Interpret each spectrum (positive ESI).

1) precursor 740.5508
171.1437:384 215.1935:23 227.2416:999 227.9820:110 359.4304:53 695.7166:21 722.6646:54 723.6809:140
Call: Ion formula C38H78NO12+; adduct and structure open. This scan alone may not settle the call. Much of the strong signal is not assigned to this ion. Observed at 1616 s.

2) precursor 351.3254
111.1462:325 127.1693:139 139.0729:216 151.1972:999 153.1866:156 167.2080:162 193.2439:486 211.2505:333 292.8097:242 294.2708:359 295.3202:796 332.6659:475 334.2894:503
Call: Ion formula C23H43O2+; adduct and structure open. This scan alone may not settle the call. Much of the strong signal is not assigned to this ion. Observed at 1600 s.

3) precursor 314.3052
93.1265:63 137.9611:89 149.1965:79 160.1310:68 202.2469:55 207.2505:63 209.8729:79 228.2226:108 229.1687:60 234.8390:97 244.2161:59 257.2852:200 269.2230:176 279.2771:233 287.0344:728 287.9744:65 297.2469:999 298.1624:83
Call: Best ion formula, uncertain: C19H40NO2+. Much of the strong signal is not assigned to this ion. Observed at 1617 s.

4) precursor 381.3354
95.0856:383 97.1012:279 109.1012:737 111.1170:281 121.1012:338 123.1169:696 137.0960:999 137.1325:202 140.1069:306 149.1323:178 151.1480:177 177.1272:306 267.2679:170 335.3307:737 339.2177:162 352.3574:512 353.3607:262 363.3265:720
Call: Likely formula C24H44O3 ([M+H]+, ion C24H45O3+). Estimated probability 0.80. Observed at 1606 s.
Peak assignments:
  95.0856 = C7H11+
  97.1012 = C7H13+
  109.1012 = C8H13+
  111.1170 = C8H15+
  121.1012 = C9H13+
  123.1169 = C9H15+
  137.0960 = C9H13O+
  137.1325 = C10H17+
  149.1323 = C11H17+
  151.1480 = C11H19+
  177.1272 = C12H17O+
  267.2679 = C18H35O+
  335.3307 = C23H43O+
  363.3265 = C24H43O2+

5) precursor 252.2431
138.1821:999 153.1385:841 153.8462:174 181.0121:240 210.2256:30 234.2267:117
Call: Ion formula C15H30N3+; adduct and structure open. This scan alone may not settle the call. Much of the strong signal is not assigned to this ion. Observed at 1615 s.

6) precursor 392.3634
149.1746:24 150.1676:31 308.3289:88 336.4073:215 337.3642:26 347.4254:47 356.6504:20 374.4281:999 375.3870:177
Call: Best ion formula, uncertain: C24H46N3O+. This scan alone may not settle the call. Much of the strong signal is not assigned to this ion. Observed at 1588 s.

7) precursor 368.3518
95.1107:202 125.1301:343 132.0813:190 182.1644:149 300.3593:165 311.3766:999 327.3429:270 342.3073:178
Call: Best ion formula, uncertain: C23H46NO2+. This scan alone may not settle the call. Much of the strong signal is not assigned to this ion. Observed at 1582 s.

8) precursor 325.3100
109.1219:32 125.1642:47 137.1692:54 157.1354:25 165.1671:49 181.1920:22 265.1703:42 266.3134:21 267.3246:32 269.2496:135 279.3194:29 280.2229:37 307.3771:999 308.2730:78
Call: Ion formula C21H41O2+; adduct and structure open. This scan alone may not settle the call. Much of the strong signal is not assigned to this ion. Observed at 1599 s.

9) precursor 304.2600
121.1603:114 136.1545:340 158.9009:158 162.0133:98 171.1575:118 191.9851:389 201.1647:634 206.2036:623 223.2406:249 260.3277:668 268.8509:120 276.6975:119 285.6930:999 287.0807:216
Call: Ion formula C18H35NNaO+; adduct and structure open. This ion alone may not settle the call. Observed at 1584 s.

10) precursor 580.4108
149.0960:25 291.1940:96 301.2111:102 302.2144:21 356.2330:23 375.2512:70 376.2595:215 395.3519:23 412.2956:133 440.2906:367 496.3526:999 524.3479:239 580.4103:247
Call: Best ion formula, uncertain: C35H54N3O4+. Estimated probability 0.61. Observed at 1574 s.
Peak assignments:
  301.2111 = C15H29N2O4+
  376.2595 = C21H34N3O3+
  412.2956 = C25H38N3O2+
  440.2906 = C26H38N3O3+
  496.3526 = C30H46N3O3+
  524.3479 = C31H46N3O4+
  580.4103 = C35H54N3O4+ precursor

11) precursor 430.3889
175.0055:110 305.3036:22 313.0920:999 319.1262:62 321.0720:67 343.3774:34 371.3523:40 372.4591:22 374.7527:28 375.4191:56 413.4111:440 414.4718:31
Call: Best ion formula, uncertain: C25H52NO4+. This scan alone may not settle the call. Much of the strong signal is not assigned to this ion. Observed at 1580 s.

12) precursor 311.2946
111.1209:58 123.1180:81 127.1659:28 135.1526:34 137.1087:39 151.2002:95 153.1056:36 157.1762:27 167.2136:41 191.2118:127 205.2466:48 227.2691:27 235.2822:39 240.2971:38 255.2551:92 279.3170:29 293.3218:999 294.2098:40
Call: Best ion formula, uncertain: C20H39O2+. This scan alone may not settle the call. Much of the strong signal is not assigned to this ion. Observed at 1577 s.

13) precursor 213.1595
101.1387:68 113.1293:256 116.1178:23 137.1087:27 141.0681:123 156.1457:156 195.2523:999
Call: Ion formula C11H21N2O2+; adduct and structure open. This scan alone may not settle the call. Much of the strong signal is not assigned to this ion. Observed at 1607 s.

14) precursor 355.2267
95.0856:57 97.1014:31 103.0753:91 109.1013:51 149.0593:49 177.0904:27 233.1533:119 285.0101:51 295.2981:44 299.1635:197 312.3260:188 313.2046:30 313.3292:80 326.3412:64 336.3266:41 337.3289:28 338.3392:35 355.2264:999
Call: Likely formula C23H30O3 ([M+H]+, ion C23H31O3+). Observed at 1602 s.

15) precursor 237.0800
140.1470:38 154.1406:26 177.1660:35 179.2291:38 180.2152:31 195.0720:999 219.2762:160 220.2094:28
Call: Candidate ion formulas, none certain: C10H13N4OS+ (34% of fragment height). Observed at 1592 s.

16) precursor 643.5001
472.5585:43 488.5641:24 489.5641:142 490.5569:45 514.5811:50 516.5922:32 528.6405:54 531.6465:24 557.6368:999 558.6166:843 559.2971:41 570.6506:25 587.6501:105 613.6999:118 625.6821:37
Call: Likely inorganic or metal-containing ion. This scan alone may not settle the call. Estimated probability 0.76. Observed at 1622 s.

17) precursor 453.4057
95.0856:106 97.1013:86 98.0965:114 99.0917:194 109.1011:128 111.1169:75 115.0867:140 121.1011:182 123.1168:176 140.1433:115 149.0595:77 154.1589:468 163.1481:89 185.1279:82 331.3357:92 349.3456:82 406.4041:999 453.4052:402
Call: Fragments with one fitting formula: 163.1481 C12H19+, 154.1589 C10H20N+, 140.1433 C9H18N+, 123.1168 C9H15+, 121.1011 C9H13+, 115.0867 C5H11N2O+, 111.1169 C8H15+, 109.1011 C8H13+, 99.0917 C5H11N2+, 98.0965 C6H12N+, 97.1013 C7H13+, 95.0856 C7H11+. Candidate ion formulas, none certain: C27H53N2O3+ (100% of fragment height). Observed at 1611 s.

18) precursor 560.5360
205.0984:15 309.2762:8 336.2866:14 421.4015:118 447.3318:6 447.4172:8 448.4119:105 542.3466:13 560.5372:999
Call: Candidate ion formulas, none certain: C37H70NO2+ (60% of fragment height). Observed at 1622 s.

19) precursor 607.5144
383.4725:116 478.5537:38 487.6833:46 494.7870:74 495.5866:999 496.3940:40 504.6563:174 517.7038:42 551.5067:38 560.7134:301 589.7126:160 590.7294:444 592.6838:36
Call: Likely inorganic or metal-containing ion. Estimated probability 0.80. Observed at 1584 s.

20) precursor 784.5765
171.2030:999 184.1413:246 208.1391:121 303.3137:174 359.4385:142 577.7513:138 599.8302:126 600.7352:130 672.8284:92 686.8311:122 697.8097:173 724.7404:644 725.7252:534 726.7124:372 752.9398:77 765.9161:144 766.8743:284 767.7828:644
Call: Ion formula C40H82NO13+; adduct and structure open. This scan alone may not settle the call. Much of the strong signal is not assigned to this ion. Observed at 1581 s.

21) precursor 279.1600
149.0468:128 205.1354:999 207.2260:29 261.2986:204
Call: Best ion formula, uncertain: C16H23O4+. This scan alone may not settle the call. Much of the strong signal is not assigned to this ion. Observed at 1594 s.

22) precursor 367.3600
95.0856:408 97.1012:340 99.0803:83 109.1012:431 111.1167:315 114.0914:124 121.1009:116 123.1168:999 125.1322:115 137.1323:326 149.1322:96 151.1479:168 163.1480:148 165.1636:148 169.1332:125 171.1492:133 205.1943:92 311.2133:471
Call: Fragments with one fitting formula: 165.1636 C12H21+, 163.1480 C12H19+, 151.1479 C11H19+, 149.1322 C11H17+, 137.1323 C10H17+, 125.1322 C9H17+, 123.1168 C9H15+, 121.1009 C9H13+, 111.1167 C8H15+, 109.1012 C8H13+, 97.1012 C7H13+, 95.0856 C7H11+. Observed at 1589 s.

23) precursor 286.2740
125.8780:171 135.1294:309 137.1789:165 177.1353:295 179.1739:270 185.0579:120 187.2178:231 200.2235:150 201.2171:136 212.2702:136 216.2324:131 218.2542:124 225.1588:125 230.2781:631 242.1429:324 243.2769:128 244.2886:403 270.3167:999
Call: Best ion formula, uncertain: C17H36NO2+. Much of the strong signal is not assigned to this ion. Observed at 1580 s.

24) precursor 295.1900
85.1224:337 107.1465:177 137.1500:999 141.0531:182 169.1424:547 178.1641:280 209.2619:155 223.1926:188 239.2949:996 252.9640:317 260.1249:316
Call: Best ion formula, uncertain: C17H27O4+. This scan alone may not settle the call. Much of the strong signal is not assigned to this ion. Observed at 1578 s.

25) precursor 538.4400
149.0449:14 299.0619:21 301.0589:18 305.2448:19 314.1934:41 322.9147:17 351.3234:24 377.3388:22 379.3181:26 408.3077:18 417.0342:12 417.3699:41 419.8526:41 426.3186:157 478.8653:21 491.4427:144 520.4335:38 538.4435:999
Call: Best ion formula, uncertain: C30H61NNaO5+. Estimated probability 0.63. Observed at 1600 s.
Peak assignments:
  149.0449 = C5H9O5+
  305.2448 = C18H34NaO2+
  314.1934 = C14H29NNaO5+
  377.3388 = C23H46NaO2+
  379.3181 = C22H44NaO3+
  408.3077 = C22H43NNaO4+
  426.3186 = C22H45NNaO5+
  520.4335 = C30H59NNaO4+
  538.4435 = C30H61NNaO5+ precursor

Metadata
Species: Homo sapiens
MS platform: LTQ Orbitrap Velos
Preparation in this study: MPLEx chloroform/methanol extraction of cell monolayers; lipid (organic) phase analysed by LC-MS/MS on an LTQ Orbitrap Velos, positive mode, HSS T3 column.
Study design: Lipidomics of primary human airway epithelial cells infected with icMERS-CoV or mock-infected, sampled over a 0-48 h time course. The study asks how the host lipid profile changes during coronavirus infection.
Run details: time: 24 h; method: lipidomics LC-MS/MS positive mode, HSS T3 column, LTQ Orbitrap Velos; material: primary human airway epithelial cells; treatment: icMERS-CoV infection
Title: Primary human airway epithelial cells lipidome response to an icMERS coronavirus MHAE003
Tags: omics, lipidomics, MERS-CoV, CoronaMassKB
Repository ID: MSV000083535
